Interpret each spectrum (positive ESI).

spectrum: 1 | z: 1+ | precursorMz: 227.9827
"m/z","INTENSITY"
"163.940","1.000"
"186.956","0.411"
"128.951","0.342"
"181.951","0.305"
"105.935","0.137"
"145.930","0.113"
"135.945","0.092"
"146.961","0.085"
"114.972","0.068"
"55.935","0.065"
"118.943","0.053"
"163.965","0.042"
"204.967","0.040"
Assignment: Reads as inorganic or metal-containing ion. (p = 0.80). It comes off at 8.5 min.

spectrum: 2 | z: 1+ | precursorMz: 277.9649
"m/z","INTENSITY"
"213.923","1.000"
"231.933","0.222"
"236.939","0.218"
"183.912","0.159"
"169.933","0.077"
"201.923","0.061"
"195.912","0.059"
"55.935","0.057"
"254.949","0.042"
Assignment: Reads as inorganic or metal-containing ion. (p = 0.80). It comes off at 8.5 min.

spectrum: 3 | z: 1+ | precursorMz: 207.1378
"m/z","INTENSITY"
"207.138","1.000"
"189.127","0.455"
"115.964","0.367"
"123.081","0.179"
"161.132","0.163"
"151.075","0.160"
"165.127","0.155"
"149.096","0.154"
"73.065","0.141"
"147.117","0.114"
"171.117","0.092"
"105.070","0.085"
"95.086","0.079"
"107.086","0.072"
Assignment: C13H19O2+; most likely C13H18O2 as [M+H]+. No structure assigned. (p = 0.70). It comes off at 8.5 min.
Fragment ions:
73.065 C4H9O+
95.086 C7H11+
105.070 C8H9+
107.086 C8H11+
123.081 C8H11O+ loss of C5H8O
147.117 C11H15+ loss of C2H4O2
149.096 C10H13O+ loss of C3H6O
151.075 C9H11O2+ loss of C4H8
161.132 C12H17+ loss of CH2O2
165.127 C11H17O+ loss of C2H2O
171.117 C13H15+ loss of 2 H2O
189.127 C13H17O+ loss of H2O
207.138 precursor
Ranked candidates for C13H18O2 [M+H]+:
4-Oxo-b-ionone, CC(=O)C=CC1=C(C)C(=O)CCC1(C)C, p=10%
CC(=O)CC=C1C(C(C)=O)=CCC1(C)C, p=4%
CC(=O)C=C=C1C(C)CC(=O)CC1(C)C (in silico), p=3%
something else, p=83%

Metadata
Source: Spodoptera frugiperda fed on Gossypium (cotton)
MS platform: Q Exactive
Preparation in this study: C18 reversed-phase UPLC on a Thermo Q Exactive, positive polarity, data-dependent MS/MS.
Run details: material: larval faeces; method: C18 reversed phase UPLC, positive mode, Q Exactive
Dataset: Massive Cotton pos gutcontent faeces
MassIVE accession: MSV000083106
